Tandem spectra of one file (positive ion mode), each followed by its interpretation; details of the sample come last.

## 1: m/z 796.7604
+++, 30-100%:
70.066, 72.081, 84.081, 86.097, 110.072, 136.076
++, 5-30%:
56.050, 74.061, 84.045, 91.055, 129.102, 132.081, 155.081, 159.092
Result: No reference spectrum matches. Formula: undetermined. Small ions: 110.072 C5H8N3+, 91.055 C7H7+, 86.097 C5H12N+, 84.081 C5H10N+, 84.045 C4H6NO+. Often a marker: 110.072 (histidine immonium), 86.097 (leucine or isoleucine immonium), 84.081 (lysine or pipecolate immonium); isomers are possible. Retention 51 s.

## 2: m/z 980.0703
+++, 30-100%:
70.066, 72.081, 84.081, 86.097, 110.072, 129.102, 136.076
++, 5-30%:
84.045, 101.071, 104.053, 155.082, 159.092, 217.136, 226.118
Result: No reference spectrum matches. Formula: undetermined. Small ions: 110.072 C5H8N3+, 101.071 C4H9N2O+, 86.097 C5H12N+, 84.081 C5H10N+, 84.045 C4H6NO+. Often a marker: 110.072 (histidine immonium), 86.097 (leucine or isoleucine immonium), 84.081 (lysine or pipecolate immonium); isomers are possible. Retention 51 s.

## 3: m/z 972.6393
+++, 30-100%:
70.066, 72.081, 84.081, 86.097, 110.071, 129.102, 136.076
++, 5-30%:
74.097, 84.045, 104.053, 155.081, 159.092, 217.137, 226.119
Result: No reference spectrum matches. Formula: undetermined. Small ions: 110.071 C5H8N3+, 86.097 C5H12N+, 84.081 C5H10N+, 84.045 C4H6NO+, 74.097 C4H12N+, 72.081 C4H10N+, 70.066 C4H8N+. Often a marker: 110.071 (histidine immonium), 86.097 (leucine or isoleucine immonium), 84.081 (lysine or pipecolate immonium); isomers are possible. Retention 52 s.

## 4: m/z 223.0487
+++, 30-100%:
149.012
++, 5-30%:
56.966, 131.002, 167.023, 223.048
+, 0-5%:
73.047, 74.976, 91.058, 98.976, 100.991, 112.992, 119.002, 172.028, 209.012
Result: Probably not a sample metabolite as such: calcium adduct ion, CaC6H15O6+. Retention 53 s.

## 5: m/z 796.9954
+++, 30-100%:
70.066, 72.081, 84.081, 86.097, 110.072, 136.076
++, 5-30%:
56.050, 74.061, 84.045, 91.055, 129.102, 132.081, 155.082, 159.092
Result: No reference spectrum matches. Formula: undetermined. Small ions: 110.072 C5H8N3+, 91.055 C7H7+, 86.097 C5H12N+, 84.081 C5H10N+, 84.045 C4H6NO+, 74.061 C3H8NO+. Often a marker: 110.072 (histidine immonium), 86.097 (leucine or isoleucine immonium), 84.081 (lysine or pipecolate immonium); isomers are possible. Retention 54 s.

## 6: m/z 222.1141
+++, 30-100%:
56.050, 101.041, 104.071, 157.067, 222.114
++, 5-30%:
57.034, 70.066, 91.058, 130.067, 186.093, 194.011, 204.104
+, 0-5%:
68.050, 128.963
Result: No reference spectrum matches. Formula: undetermined. Precursor loses H2O to 204.104, 2 H2O to 186.093. Small ions: 104.071 C4H10NO2+, 70.066 C4H8N+. Retention 55 s.

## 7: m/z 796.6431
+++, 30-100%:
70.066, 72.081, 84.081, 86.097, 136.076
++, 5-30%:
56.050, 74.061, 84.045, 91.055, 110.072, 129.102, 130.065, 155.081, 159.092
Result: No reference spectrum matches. Formula: undetermined. Small ions: 110.072 C5H8N3+, 91.055 C7H7+, 86.097 C5H12N+, 84.081 C5H10N+, 84.045 C4H6NO+. Often a marker: 110.072 (histidine immonium), 86.097 (leucine or isoleucine immonium), 84.081 (lysine or pipecolate immonium); isomers are possible. Retention 56 s.

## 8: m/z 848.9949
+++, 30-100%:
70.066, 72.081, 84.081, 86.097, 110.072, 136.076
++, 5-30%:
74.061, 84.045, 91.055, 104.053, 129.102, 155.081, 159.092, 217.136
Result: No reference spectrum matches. Formula: undetermined. Small ions: 110.072 C5H8N3+, 91.055 C7H7+, 86.097 C5H12N+, 84.081 C5H10N+. Often a marker: 110.072 (histidine immonium), 86.097 (leucine or isoleucine immonium), 84.081 (lysine or pipecolate immonium); isomers are possible. Retention 60 s.

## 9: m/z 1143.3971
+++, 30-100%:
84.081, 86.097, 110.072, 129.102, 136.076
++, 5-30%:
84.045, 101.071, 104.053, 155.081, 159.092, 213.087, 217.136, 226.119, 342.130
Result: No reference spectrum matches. Formula: undetermined. Small ions: 110.072 C5H8N3+, 101.071 C4H9N2O+, 86.097 C5H12N+, 84.081 C5H10N+, 84.045 C4H6NO+. Often a marker: 110.072 (histidine immonium), 86.097 (leucine or isoleucine immonium), 84.081 (lysine or pipecolate immonium); isomers are possible. Retention 60 s.

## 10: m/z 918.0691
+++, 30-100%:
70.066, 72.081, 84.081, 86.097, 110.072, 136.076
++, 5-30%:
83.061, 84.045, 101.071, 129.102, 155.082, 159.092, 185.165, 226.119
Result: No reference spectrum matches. Formula: undetermined. Small ions: 110.072 C5H8N3+, 101.071 C4H9N2O+, 86.097 C5H12N+, 84.081 C5H10N+, 84.045 C4H6NO+, 83.061 C4H7N2+, 72.081 C4H10N+. Often a marker: 110.072 (histidine immonium), 86.097 (leucine or isoleucine immonium), 84.081 (lysine or pipecolate immonium); isomers are possible. Retention 61 s.

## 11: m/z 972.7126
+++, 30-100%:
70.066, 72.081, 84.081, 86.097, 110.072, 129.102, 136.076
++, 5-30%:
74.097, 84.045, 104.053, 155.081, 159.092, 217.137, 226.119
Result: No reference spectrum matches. Formula: undetermined. Small ions: 110.072 C5H8N3+, 86.097 C5H12N+, 84.081 C5H10N+, 84.045 C4H6NO+, 72.081 C4H10N+. Often a marker: 110.072 (histidine immonium), 86.097 (leucine or isoleucine immonium), 84.081 (lysine or pipecolate immonium); isomers are possible. Retention 65 s.

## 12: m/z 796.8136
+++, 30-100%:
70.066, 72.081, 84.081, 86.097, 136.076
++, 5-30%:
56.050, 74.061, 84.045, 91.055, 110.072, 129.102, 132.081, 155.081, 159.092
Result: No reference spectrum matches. Formula: undetermined. Small ions: 110.072 C5H8N3+, 91.055 C7H7+, 86.097 C5H12N+, 84.081 C5H10N+, 84.045 C4H6NO+, 74.061 C3H8NO+, 72.081 C4H10N+, 70.066 C4H8N+. Often a marker: 110.072 (histidine immonium), 86.097 (leucine or isoleucine immonium), 84.081 (lysine or pipecolate immonium); isomers are possible. Retention 69 s.

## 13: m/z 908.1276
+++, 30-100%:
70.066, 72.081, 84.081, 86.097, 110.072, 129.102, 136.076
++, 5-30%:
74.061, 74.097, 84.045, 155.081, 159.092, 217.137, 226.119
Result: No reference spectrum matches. Formula: undetermined. Small ions: 110.072 C5H8N3+, 86.097 C5H12N+, 84.081 C5H10N+, 84.045 C4H6NO+, 74.097 C4H12N+, 74.061 C3H8NO+, 72.081 C4H10N+. Often a marker: 110.072 (histidine immonium), 86.097 (leucine or isoleucine immonium), 84.081 (lysine or pipecolate immonium); isomers are possible. Retention 72 s.

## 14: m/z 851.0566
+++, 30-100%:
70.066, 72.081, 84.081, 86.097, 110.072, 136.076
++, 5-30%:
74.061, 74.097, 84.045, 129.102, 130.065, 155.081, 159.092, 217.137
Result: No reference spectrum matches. Formula: undetermined. Small ions: 110.072 C5H8N3+, 86.097 C5H12N+, 84.081 C5H10N+, 84.045 C4H6NO+, 74.097 C4H12N+, 74.061 C3H8NO+, 72.081 C4H10N+, 70.066 C4H8N+. Often a marker: 110.072 (histidine immonium), 86.097 (leucine or isoleucine immonium), 84.081 (lysine or pipecolate immonium); isomers are possible. Retention 72 s.

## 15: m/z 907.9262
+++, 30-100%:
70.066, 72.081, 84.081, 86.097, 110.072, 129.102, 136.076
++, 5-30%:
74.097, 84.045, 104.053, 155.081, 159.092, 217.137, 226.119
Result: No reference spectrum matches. Formula: undetermined. Small ions: 110.072 C5H8N3+, 86.097 C5H12N+, 84.081 C5H10N+, 84.045 C4H6NO+, 74.097 C4H12N+, 72.081 C4H10N+. Often a marker: 110.072 (histidine immonium), 86.097 (leucine or isoleucine immonium), 84.081 (lysine or pipecolate immonium); isomers are possible. Retention 73 s.

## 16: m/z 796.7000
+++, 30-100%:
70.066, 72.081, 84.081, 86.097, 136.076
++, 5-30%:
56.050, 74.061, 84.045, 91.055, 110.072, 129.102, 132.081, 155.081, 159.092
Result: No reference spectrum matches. Formula: undetermined. Small ions: 110.072 C5H8N3+, 91.055 C7H7+, 86.097 C5H12N+, 84.081 C5H10N+, 84.045 C4H6NO+, 74.061 C3H8NO+, 72.081 C4H10N+, 70.066 C4H8N+. Often a marker: 110.072 (histidine immonium), 86.097 (leucine or isoleucine immonium), 84.081 (lysine or pipecolate immonium); isomers are possible. Retention 76 s.

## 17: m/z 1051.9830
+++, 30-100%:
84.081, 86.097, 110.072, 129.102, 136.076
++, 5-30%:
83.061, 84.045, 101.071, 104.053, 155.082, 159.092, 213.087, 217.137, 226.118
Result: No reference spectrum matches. Formula: undetermined. Small ions: 110.072 C5H8N3+, 101.071 C4H9N2O+, 86.097 C5H12N+, 84.081 C5H10N+, 84.045 C4H6NO+, 83.061 C4H7N2+. Often a marker: 110.072 (histidine immonium), 86.097 (leucine or isoleucine immonium), 84.081 (lysine or pipecolate immonium); isomers are possible. Retention 77 s.

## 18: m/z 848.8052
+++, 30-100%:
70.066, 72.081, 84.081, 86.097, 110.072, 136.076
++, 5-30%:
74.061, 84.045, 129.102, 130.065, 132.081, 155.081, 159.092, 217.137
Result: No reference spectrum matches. Formula: undetermined. Small ions: 110.072 C5H8N3+, 86.097 C5H12N+, 84.081 C5H10N+, 84.045 C4H6NO+, 74.061 C3H8NO+, 72.081 C4H10N+. Often a marker: 110.072 (histidine immonium), 86.097 (leucine or isoleucine immonium), 84.081 (lysine or pipecolate immonium); isomers are possible. Retention 83 s.

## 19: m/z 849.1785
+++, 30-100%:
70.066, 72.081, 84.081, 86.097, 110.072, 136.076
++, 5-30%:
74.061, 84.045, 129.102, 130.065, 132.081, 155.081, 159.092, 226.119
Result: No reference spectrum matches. Formula: undetermined. Small ions: 110.072 C5H8N3+, 86.097 C5H12N+, 84.081 C5H10N+, 84.045 C4H6NO+, 72.081 C4H10N+. Often a marker: 110.072 (histidine immonium), 86.097 (leucine or isoleucine immonium), 84.081 (lysine or pipecolate immonium); isomers are possible. Retention 85 s.

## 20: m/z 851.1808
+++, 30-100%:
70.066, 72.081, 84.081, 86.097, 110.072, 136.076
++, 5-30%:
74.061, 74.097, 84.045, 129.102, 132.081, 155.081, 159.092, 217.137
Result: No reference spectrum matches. Formula: undetermined. Small ions: 110.072 C5H8N3+, 86.097 C5H12N+, 84.081 C5H10N+, 84.045 C4H6NO+, 74.097 C4H12N+, 74.061 C3H8NO+, 72.081 C4H10N+. Often a marker: 110.072 (histidine immonium), 86.097 (leucine or isoleucine immonium), 84.081 (lysine or pipecolate immonium); isomers are possible. Retention 97 s.

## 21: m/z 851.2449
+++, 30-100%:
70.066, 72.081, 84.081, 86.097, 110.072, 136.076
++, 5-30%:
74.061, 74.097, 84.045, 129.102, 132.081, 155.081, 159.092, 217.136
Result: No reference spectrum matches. Formula: undetermined. Small ions: 110.072 C5H8N3+, 86.097 C5H12N+, 84.081 C5H10N+, 84.045 C4H6NO+, 74.097 C4H12N+, 74.061 C3H8NO+, 72.081 C4H10N+, 70.066 C4H8N+. Often a marker: 110.072 (histidine immonium), 86.097 (leucine or isoleucine immonium), 84.081 (lysine or pipecolate immonium); isomers are possible. Retention 98 s.

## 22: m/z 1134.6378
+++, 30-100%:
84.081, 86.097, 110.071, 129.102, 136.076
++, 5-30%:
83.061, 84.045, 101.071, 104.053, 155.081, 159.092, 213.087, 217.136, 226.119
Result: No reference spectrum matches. Formula: undetermined. Small ions: 110.071 C5H8N3+, 101.071 C4H9N2O+, 86.097 C5H12N+, 84.081 C5H10N+, 84.045 C4H6NO+, 83.061 C4H7N2+. Often a marker: 110.071 (histidine immonium), 86.097 (leucine or isoleucine immonium), 84.081 (lysine or pipecolate immonium); isomers are possible. Retention 105 s.

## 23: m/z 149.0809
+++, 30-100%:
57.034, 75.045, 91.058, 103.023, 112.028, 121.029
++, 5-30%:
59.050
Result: Assigned ions: 75.045 C3H7O2+, 59.050 C3H7O+, 57.034 C3H5O+. Composition C6H13O4+; not identified further. Retention 106 s.

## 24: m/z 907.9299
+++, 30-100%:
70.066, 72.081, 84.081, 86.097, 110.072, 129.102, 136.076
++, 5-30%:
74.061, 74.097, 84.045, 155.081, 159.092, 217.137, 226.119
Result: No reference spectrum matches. Formula: undetermined. Small ions: 110.072 C5H8N3+, 86.097 C5H12N+, 84.081 C5H10N+, 84.045 C4H6NO+, 74.097 C4H12N+, 74.061 C3H8NO+, 72.081 C4H10N+. Often a marker: 110.072 (histidine immonium), 86.097 (leucine or isoleucine immonium), 84.081 (lysine or pipecolate immonium); isomers are possible. Retention 108 s.

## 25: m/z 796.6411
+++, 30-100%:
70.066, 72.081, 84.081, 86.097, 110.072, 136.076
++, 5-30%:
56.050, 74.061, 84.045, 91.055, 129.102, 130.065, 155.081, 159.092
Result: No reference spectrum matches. Formula: undetermined. Small ions: 110.072 C5H8N3+, 91.055 C7H7+, 86.097 C5H12N+, 84.081 C5H10N+, 84.045 C4H6NO+, 72.081 C4H10N+, 70.066 C4H8N+. Often a marker: 110.072 (histidine immonium), 86.097 (leucine or isoleucine immonium), 84.081 (lysine or pipecolate immonium); isomers are possible. Retention 108 s.

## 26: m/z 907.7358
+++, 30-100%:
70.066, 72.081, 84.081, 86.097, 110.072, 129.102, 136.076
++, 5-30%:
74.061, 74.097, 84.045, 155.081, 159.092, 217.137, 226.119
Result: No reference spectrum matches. Formula: undetermined. Small ions: 110.072 C5H8N3+, 86.097 C5H12N+, 84.081 C5H10N+, 84.045 C4H6NO+. Often a marker: 110.072 (histidine immonium), 86.097 (leucine or isoleucine immonium), 84.081 (lysine or pipecolate immonium); isomers are possible. Retention 111 s.

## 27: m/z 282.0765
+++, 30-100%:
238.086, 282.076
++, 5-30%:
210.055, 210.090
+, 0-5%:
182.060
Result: Assigned ions: 238.086 C15H12NO2+, 210.055 C13H8NO2+. C16H12NO4+; most likely C16H11NO4 as [M+H]+. No structure assigned. Retention 114 s.

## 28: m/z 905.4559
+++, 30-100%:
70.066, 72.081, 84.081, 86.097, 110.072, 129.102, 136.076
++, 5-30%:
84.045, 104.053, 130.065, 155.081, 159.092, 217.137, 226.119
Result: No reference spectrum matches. Formula: undetermined. Small ions: 110.072 C5H8N3+, 86.097 C5H12N+, 84.081 C5H10N+, 84.045 C4H6NO+, 72.081 C4H10N+. Often a marker: 110.072 (histidine immonium), 86.097 (leucine or isoleucine immonium), 84.081 (lysine or pipecolate immonium); isomers are possible. Retention 114 s.

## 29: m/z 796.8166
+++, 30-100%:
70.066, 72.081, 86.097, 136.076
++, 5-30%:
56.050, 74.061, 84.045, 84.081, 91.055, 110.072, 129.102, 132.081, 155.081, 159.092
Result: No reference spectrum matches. Formula: undetermined. Small ions: 110.072 C5H8N3+, 91.055 C7H7+, 86.097 C5H12N+, 84.081 C5H10N+, 84.045 C4H6NO+, 74.061 C3H8NO+. Often a marker: 110.072 (histidine immonium), 86.097 (leucine or isoleucine immonium), 84.081 (lysine or pipecolate immonium); isomers are possible. Retention 120 s.

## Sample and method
MS platform: Q Exactive HF
Preparation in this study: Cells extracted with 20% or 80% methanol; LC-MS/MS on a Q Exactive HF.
Sample metadata: run type: pooled QC
Data set: Native metabolomics with CutA (E.coli) and cell extracts
